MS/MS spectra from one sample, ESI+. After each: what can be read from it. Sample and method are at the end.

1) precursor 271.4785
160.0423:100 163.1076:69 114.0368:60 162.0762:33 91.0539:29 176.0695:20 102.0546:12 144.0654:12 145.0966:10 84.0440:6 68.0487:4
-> No formula scored well. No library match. RT = 3.3 min

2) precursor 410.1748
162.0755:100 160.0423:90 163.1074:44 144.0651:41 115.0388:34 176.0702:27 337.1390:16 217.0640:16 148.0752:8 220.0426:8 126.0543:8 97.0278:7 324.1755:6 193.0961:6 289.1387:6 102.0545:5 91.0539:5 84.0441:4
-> Probably not a sample metabolite as such: magnesium adduct ion, MgC17H31O8Na+. RT = 3.4 min

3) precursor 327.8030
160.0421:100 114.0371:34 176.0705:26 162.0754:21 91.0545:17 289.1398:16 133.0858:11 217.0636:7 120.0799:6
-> By mass alone: 120.0799 C8H10N+, 91.0545 C7H7+. No formula scored well. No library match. RT = 3.4 min

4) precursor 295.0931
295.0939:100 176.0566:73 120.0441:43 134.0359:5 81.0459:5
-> The ion is C14H11N6O2+. RT = 3.5 min.
Fragment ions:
m/z 295.0939 precursor
m/z 176.0566 C7H6N5O+
m/z 120.0441 C7H6NO+
Possible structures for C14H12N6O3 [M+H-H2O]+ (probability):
30% Pteroic acid, Nc1nc(O)c2nc(CNc3ccc(C(=O)O)cc3)cnc2n1
70% other

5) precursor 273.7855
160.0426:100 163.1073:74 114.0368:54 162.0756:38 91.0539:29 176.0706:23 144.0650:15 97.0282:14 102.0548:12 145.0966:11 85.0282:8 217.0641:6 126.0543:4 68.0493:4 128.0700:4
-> No formula scored well. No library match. RT = 3.6 min

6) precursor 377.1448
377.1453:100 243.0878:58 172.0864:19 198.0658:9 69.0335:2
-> [M+H]+ of C17H20N4O6; best candidate, uncertain: Riboflavin, Cc1cc2nc3c(=O)[nH]c(=O)nc-3n(CC(O)C(O)C(O)CO)c2cc1C. Likely class: Pteridines and derivatives. RT = 4.0 min.
Fragment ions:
m/z 377.1453 precursor
m/z 243.0878 C12H11N4O2+
m/z 198.0658 C11H8N3O+
m/z 172.0864 C10H10N3+
Possible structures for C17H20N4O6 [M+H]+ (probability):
62% Riboflavin, Cc1cc2nc3c(=O)[nH]c(=O)nc-3n(CC(O)C(O)C(O)CO)c2cc1C
5% Cc1ccc2c(nc3c(=O)[nH]c(=O)nc-3n2CC(O)C(O)C(O)CO)c1C
4% Cc1cccc2c1nc1c(=O)n(C)c(=O)nc-1n2CC(O)C(O)C(O)CO
29% other

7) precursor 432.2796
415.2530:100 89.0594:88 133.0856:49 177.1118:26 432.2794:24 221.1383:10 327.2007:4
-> [M+NH4]+ of C18H38O10, probably Nonaethylene glycol, OCCOCCOCCOCCOCCOCCOCCOCCOCCO. RT = 4.3 min.
Fragment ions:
m/z 432.2794 precursor
m/z 415.2530 C18H39O10+
m/z 327.2007 C14H31O8+ (piece *OCCOCCOCCOCCOCCOCCOCCO)
m/z 221.1383 C10H21O5+ (piece *CCOCCOCCOCCOCCO)
m/z 177.1118 C8H17O4+ (piece *CCOCCOCCOCCO)
m/z 133.0856 C6H13O3+ (piece *CCOCCOCCO)
m/z 89.0594 C4H9O2+ (piece *CCOCCO)
Possible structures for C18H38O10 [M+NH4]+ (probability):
86% Nonaethylene glycol, OCCOCCOCCOCCOCCOCCOCCOCCOCCO
14% other

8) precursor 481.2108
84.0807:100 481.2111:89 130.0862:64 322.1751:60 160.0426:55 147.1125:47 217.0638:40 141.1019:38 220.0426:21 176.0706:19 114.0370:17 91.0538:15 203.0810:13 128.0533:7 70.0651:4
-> [M+H]+ of C22H32N4O6S; best candidate, uncertain: penicilloyl polylysine, CC1(C)SC(C(NC(=O)Cc2ccccc2)C(=O)NCCCCC(N)C(=O)O)NC1C(=O)O. Likely class: Carboxylic acids and derivatives. RT = 4.3 min.
Fragment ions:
m/z 481.2111 precursor
m/z 322.1751 C16H24N3O4+
m/z 220.0426 C11H10NO2S+
m/z 203.0810 C11H11N2O2+
m/z 176.0706 C10H10NO2+
m/z 160.0426 C6H10NO2S+
m/z 147.1125 C6H15N2O2+
m/z 141.1019 C7H13N2O+
m/z 130.0862 C6H12NO2+
m/z 128.0533 C6H10NS+
m/z 114.0370 C5H8NS+
m/z 91.0538 C7H7+
m/z 84.0807 C5H10N+
Possible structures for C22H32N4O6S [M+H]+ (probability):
62% penicilloyl polylysine, CC1(C)SC(C(NC(=O)Cc2ccccc2)C(=O)NCCCCC(N)C(=O)O)NC1C(=O)O
38% other

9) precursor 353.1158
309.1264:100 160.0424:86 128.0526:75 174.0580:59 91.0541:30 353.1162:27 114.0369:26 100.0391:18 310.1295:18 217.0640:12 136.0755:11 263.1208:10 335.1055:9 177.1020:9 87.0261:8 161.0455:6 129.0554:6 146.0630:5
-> [M+H]+ of C16H20N2O5S, probably Benzylpenicilloic acid, CC1(C)SC(C(NC(=O)Cc2ccccc2)C(=O)O)NC1C(=O)O. RT = 4.5 min.
Fragment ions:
m/z 353.1162 precursor
m/z 335.1055 C16H19N2O4S+
m/z 309.1264 C15H21N2O3S+
m/z 263.1208 C14H19N2OS+
m/z 217.0640 C8H13N2O3S+
m/z 177.1020 C10H13N2O+
m/z 174.0580 C7H12NO2S+
m/z 160.0424 C6H10NO2S+ (piece *C1NC(C(=O)O)C(C)(C)S1)
m/z 146.0630 C6H12NOS+
m/z 136.0755 C8H10NO+ (piece *NC(=O)Cc1ccccc1)
m/z 128.0526 C6H10NS+
m/z 114.0369 C5H8NS+
m/z 100.0391 C4H6NO2+
m/z 91.0541 C7H7+ benzyl/tropylium
m/z 87.0261 C4H7S+
Possible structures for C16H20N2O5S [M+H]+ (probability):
70% Benzylpenicilloic acid, CC1(C)SC(C(NC(=O)Cc2ccccc2)C(=O)O)NC1C(=O)O
7% CC1(C)C(C(=O)O)N2C(=O)C(NC(=O)Cc3ccccc3)C2[SH]1O
23% other

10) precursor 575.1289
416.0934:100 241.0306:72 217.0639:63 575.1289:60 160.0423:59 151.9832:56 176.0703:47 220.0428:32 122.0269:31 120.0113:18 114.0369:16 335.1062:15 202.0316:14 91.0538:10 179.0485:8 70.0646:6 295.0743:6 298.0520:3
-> [M+H]+ of C22H30N4O8S3; probably CC1(C)SC(C(NC(=O)Cc2ccccc2)C(=O)NC(CSSCC(N)C(=O)O)C(=O)O)NC1C(=O)O or a near isomer. Likely class: Carboxylic acids and derivatives. RT = 4.6 min.
Fragment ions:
m/z 575.1289 precursor
m/z 220.0428 C11H10NO2S+
m/z 176.0703 C10H10NO2+
m/z 160.0423 C6H10NO2S+
m/z 122.0269 C3H8NO2S+
m/z 120.0113 C3H6NO2S+
m/z 114.0369 C5H8NS+
m/z 91.0538 C7H7+
m/z 70.0646 C4H8N+
Possible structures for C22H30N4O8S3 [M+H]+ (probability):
78% CC1(C)SC(C(NC(=O)Cc2ccccc2)C(=O)NC(CSSCC(N)C(=O)O)C(=O)O)NC1C(=O)O
22% other

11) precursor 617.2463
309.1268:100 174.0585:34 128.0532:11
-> The ion is C30H41N4O6S2+. RT = 4.8 min.
Fragment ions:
m/z 174.0585 C7H12NO2S+
m/z 128.0532 C6H10NS+

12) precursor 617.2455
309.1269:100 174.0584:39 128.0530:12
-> The ion is C30H41N4O6S2+. RT = 4.8 min.
Fragment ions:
m/z 174.0584 C7H12NO2S+
m/z 128.0530 C6H10NS+

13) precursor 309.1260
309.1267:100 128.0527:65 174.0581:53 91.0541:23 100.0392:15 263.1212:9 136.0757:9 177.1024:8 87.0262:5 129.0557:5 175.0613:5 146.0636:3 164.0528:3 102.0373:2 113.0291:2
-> [M+H]+ of C15H20N2O3S, probably benzylpenilloic acid, CC1(C)SC(CNC(=O)Cc2ccccc2)NC1C(=O)O. RT = 4.9 min.
Fragment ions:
m/z 309.1267 precursor
m/z 263.1212 C14H19N2OS+
m/z 177.1024 C10H13N2O+
m/z 174.0581 C7H12NO2S+ (piece *CC1NC(C(=O)O)C(C)(C)S1)
m/z 164.0528 C9H10NS+
m/z 146.0636 C6H12NOS+
m/z 136.0757 C8H10NO+ (piece *NC(=O)Cc1ccccc1)
m/z 128.0527 C6H10NS+
m/z 100.0392 C4H6NO2+
m/z 91.0541 C7H7+ benzyl/tropylium
m/z 87.0262 C4H7S+
Possible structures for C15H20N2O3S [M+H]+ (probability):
79% benzylpenilloic acid, CC1(C)SC(CNC(=O)Cc2ccccc2)NC1C(=O)O
21% other

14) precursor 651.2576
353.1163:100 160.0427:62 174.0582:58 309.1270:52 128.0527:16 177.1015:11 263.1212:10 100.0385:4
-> Ranked ion formulas (unconfirmed): C31H43N2O11S+, score 0.14. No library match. RT = 5.0 min

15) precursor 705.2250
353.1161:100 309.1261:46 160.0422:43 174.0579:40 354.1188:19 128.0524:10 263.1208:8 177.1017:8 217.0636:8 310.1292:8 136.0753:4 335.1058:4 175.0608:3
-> Tentative composition C32H41N4O10S2+. RT = 5.0 min.
Fragment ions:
m/z 263.1208 C14H19N2OS+
m/z 177.1017 C10H13N2O+
m/z 174.0579 C7H12NO2S+
m/z 160.0422 C6H10NO2S+
m/z 136.0753 C8H10NO+
m/z 128.0524 C6H10NS+

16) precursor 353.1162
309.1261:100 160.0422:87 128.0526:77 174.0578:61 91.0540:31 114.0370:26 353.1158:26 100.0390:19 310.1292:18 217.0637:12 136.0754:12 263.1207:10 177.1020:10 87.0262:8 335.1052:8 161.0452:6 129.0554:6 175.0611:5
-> [M+H]+ of C16H20N2O5S, probably Benzylpenicilloic acid, CC1(C)SC(C(NC(=O)Cc2ccccc2)C(=O)O)NC1C(=O)O. RT = 5.0 min.
Fragment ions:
m/z 353.1158 precursor
m/z 335.1052 C16H19N2O4S+
m/z 309.1261 C15H21N2O3S+
m/z 263.1207 C14H19N2OS+
m/z 217.0637 C8H13N2O3S+
m/z 177.1020 C10H13N2O+
m/z 174.0578 C7H12NO2S+
m/z 160.0422 C6H10NO2S+ (piece *C1NC(C(=O)O)C(C)(C)S1)
m/z 136.0754 C8H10NO+ (piece *NC(=O)Cc1ccccc1)
m/z 128.0526 C6H10NS+
m/z 114.0370 C5H8NS+
m/z 100.0390 C4H6NO2+
m/z 91.0540 C7H7+ benzyl/tropylium
m/z 87.0262 C4H7S+
Possible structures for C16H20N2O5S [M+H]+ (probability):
70% Benzylpenicilloic acid, CC1(C)SC(C(NC(=O)Cc2ccccc2)C(=O)O)NC1C(=O)O
7% CC1(C)C(C(=O)O)N2C(=O)C(NC(=O)Cc3ccccc3)C2[SH]1O
23% other

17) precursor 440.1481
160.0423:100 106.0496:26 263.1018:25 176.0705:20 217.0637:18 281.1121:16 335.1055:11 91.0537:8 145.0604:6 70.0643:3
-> Tentative composition C19H26N3O7S+. Likely class: Carboxylic acids and derivatives. RT = 5.0 min.
Fragment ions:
m/z 335.1055 C16H19N2O4S+
m/z 281.1121 C13H17N2O5+
m/z 263.1018 C13H15N2O4+
m/z 176.0705 C10H10NO2+
m/z 160.0423 C6H10NO2S+
m/z 145.0604 C5H9N2O3+
m/z 106.0496 C3H8NO3+
m/z 91.0537 C7H7+
Possible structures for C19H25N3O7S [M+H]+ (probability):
11% CC1(C)SC(C(NC(=O)Cc2ccccc2)C(=O)NC(CO)C(=O)O)NC1C(=O)O (in silico)
5% CC1(C)SC(C(N=C(O)Cc2ccccc2)C(=O)OCC(N)C(=O)O)NC1C(=O)O
84% other

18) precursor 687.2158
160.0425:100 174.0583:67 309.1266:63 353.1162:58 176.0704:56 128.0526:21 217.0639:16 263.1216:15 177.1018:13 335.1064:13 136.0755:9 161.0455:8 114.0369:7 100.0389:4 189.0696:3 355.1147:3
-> Tentatively CC1(C)SC(C(NC(=O)Cc2ccccc2)C(=O)N2C(C(NC(=O)Cc3ccccc3)C(=O)O)SC(C)(C)C2C(=O)O)NC1C(=O)O or a related isomer (C32H38N4O9S2, [M+H]+). RT = 5.1 min.
Fragment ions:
m/z 263.1216 C14H19N2OS+
m/z 177.1018 C10H13N2O+
m/z 176.0704 C10H10NO2+
m/z 174.0583 C7H12NO2S+
m/z 160.0425 C6H10NO2S+
m/z 136.0755 C8H10NO+
m/z 128.0526 C6H10NS+
m/z 114.0369 C5H8NS+
Possible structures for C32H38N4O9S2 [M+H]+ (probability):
41% CC1(C)SC(C(NC(=O)Cc2ccccc2)C(=O)N2C(C(NC(=O)Cc3ccccc3)C(=O)O)SC(C)(C)C2C(=O)O)NC1C(=O)O
59% other

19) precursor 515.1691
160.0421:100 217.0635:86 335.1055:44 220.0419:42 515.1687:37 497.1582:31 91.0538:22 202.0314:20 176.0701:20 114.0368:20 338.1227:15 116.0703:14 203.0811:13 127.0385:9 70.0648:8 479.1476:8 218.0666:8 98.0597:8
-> Neutral losses: H2O to 497.1582, C6H12O6 to 335.1055. Ranked ion formulas (unconfirmed): C22H31N2O10S+, score 0.54. The first would be C22H30N2O10S as [M+H]+. Under C22H31N2O10S+: fragment formulas: 497.1582 C22H29N2O9S+, 479.1476 C22H27N2O8S+, 338.1227 C16H20NO7+, 335.1055 C16H19N2O4S+, 220.0419 C11H10NO2S+, 203.0811 C11H11N2O2+, 202.0314 C11H8NOS+, 176.0701 C10H10NO2+, 160.0421 C6H10NO2S+, 127.0385 C6H7O3+, 116.0703 C5H10NO2+, 114.0368 C5H8NS+, 98.0597 C5H8NO+, 91.0538 C7H7+, 70.0648 C4H8N+. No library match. RT = 5.1 min

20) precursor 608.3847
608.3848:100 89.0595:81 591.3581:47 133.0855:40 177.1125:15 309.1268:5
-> [M+NH4]+ of C26H54O14, probably HO-PEG13-OH, OCCOCCOCCOCCOCCOCCOCCOCCOCCOCCOCCOCCOCCO. RT = 5.1 min.
Fragment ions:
m/z 608.3848 precursor
m/z 591.3581 C26H55O14+
m/z 177.1125 C8H17O4+ (piece *CCOCCOCCOCCO)
m/z 133.0855 C6H13O3+ (piece *CCOCCOCCO)
m/z 89.0595 C4H9O2+ (piece *CCOCCO)
Possible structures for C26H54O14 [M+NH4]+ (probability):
75% HO-PEG13-OH, OCCOCCOCCOCCOCCOCCOCCOCCOCCOCCOCCOCCOCCO
25% other

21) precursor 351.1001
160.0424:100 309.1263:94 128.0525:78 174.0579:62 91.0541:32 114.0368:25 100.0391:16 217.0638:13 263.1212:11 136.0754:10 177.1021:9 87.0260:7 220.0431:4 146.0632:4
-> Likely formula C16H18N2O5S ([M+H]+, ion C16H19N2O5S+). RT = 5.2 min.
Fragment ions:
m/z 263.1212 C14H19N2OS+
m/z 220.0431 C11H10NO2S+
m/z 217.0638 C8H13N2O3S+
m/z 177.1021 C10H13N2O+
m/z 174.0579 C7H12NO2S+
m/z 160.0424 C6H10NO2S+
m/z 146.0632 C6H12NOS+
m/z 136.0754 C8H10NO+
m/z 128.0525 C6H10NS+
m/z 114.0368 C5H8NS+
m/z 100.0391 C4H6NO2+
m/z 91.0541 C7H7+
m/z 87.0260 C4H7S+
Possible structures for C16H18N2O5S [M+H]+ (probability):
30% Penicillin X, CC1(C)SC2C(NC(=O)Cc3ccc(O)cc3)C(=O)N2C1C(=O)O
12% penicillin v, CC1(C)SC2C(NC(=O)COc3ccccc3)C(=O)N2C1C(=O)O
9% CC1(C)SC2C(=O)C(NC(=O)Cc3ccc(O)cc3)N2C1C(=O)O
5% CC1CSC2C(NC(=O)C(O)c3ccccc3)C(=O)N2C1C(=O)O
4% CC1(C)SC2C(NC(=O)C(O)c3ccccc3)C(=O)N2C1C(=O)O
40% other

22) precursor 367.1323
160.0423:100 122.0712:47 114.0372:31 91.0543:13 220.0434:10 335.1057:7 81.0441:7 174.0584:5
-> [M+H]+ of C17H22N2O5S; best candidate, uncertain: COC(=O)C(NC(=O)Cc1ccccc1)C1NC(C(=O)O)C(C)(C)S1. This scan alone may not settle the call. RT = 5.5 min.
Fragment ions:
m/z 335.1057 C16H19N2O4S+
m/z 220.0434 C11H10NO2S+
m/z 174.0584 C7H12NO2S+
m/z 160.0423 C6H10NO2S+
m/z 114.0372 C5H8NS+
m/z 91.0543 C7H7+
m/z 81.0441 C4H5N2+
Possible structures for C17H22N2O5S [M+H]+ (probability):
65% COC(=O)C(NC(=O)Cc1ccccc1)C1NC(C(=O)O)C(C)(C)S1
35% other

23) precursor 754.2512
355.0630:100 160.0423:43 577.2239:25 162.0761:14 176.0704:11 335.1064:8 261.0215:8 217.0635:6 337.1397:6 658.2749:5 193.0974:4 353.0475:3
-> Ranked ion formulas (unconfirmed): C26H48N3O20S+, score 0.50; C30H48N3O15S2+, score 0.50. Under C26H48N3O20S+: main product ions: 337.1397 C16H21N2O6+, 261.0215 C13H9O4S+, 176.0704 C10H10NO2+, 162.0761 C6H12NO4+, 160.0423 C6H10NO2S+. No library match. RT = 5.6 min

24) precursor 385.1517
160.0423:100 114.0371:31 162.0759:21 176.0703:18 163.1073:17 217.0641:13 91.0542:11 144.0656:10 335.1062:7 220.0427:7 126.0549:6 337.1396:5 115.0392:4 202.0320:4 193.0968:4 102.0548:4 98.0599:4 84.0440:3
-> By mass alone: 163.1073 C6H15N2O3+, 144.0656 C6H10NO3+, 126.0549 C6H8NO2+, 91.0542 C7H7+. No formula scored well. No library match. RT = 5.6 min

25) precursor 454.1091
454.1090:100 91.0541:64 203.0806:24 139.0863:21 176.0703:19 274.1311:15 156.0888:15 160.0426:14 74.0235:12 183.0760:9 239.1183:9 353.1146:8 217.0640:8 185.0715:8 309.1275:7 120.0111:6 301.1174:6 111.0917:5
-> By mass alone: 111.0917 C6H11N2+, 91.0541 C7H7+, 74.0235 C2H4NO2+. Ranked ion formulas (unconfirmed): C19H24N3O6S2+, score 0.19. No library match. RT = 5.8 min

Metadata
Organism or sample type: Mus musculus
Mass spectrometer: impact II
Preparation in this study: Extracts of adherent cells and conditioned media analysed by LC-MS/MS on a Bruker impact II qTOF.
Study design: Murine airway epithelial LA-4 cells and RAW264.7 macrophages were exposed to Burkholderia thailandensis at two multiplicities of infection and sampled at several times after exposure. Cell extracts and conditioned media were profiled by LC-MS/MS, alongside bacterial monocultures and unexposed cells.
Strain: RAW264.7
Time: 3 h post exposure
Material: conditioned medium
Treatment: unexposed control
Project: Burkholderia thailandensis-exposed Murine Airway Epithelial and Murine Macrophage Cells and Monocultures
